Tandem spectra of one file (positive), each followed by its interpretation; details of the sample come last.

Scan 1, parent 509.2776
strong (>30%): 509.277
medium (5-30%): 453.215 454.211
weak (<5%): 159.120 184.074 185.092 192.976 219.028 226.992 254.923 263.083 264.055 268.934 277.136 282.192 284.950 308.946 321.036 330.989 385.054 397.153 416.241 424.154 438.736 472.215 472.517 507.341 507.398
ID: Precursor loses C4H8 to 453.215. tR 471 s.

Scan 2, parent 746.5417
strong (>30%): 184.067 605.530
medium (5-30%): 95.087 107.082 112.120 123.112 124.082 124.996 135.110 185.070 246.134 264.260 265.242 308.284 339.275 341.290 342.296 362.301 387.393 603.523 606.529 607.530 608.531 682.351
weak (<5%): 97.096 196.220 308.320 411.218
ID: Precursor loses C2H8NO4P to 605.530. By mass alone: 95.087 C7H11+. tR 618 s.

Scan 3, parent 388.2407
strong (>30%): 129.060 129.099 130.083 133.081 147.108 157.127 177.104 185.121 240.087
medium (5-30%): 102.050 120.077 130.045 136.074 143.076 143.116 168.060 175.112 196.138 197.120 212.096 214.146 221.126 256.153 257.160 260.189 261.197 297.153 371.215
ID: Precursor loses NH3 to 371.215. tR 144 s.

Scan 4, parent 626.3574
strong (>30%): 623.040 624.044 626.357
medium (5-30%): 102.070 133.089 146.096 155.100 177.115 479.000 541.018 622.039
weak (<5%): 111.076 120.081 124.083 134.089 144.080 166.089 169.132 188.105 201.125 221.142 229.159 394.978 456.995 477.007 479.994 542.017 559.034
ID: Ion formula probably C29H56NO11S+. This spectrum alone may not be enough to confirm it. Much of the strong signal is not assigned to this ion. tR 174 s.

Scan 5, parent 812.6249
strong (>30%): 184.076 [C12H10NO+]
medium (5-30%): 185.079 208.001
weak (<5%): 155.022 605.561 627.545 629.552 812.629 [C45H87N3O7P+ (precursor)]
ID: A weak lead: SM 40:5;O3, C45H83N2O7P, [M+NH4]+. Estimated probability 0.53. tR 706 s.

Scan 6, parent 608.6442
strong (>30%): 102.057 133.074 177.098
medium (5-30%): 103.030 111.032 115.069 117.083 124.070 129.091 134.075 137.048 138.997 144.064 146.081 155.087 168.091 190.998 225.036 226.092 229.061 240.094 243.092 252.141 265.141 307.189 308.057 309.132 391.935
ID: By mass alone: 155.087 C12H11+, 146.081 C6H12NO3+. tR 183 s.

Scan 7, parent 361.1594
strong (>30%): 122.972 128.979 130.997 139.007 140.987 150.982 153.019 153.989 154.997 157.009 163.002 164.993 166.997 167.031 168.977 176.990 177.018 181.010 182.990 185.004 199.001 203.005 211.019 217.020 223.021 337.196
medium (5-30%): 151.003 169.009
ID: Candidate ion formulas, none certain: C15H25N2O8+ (77% of fragment height). tR 517 s.

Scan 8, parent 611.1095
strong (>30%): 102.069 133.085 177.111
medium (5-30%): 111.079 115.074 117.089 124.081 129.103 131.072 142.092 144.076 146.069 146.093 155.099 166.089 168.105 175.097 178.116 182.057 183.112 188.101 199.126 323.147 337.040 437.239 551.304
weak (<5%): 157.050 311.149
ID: By mass alone: 144.076 C5H10N3O2+, 129.103 C6H13N2O+. tR 190 s.

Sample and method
Organism: Homo sapiens
MS platform: maXis
Preparation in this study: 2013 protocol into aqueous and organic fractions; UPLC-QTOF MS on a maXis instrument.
Method: organic extract, maXis
Material: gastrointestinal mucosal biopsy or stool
Project: Human dataset
Repository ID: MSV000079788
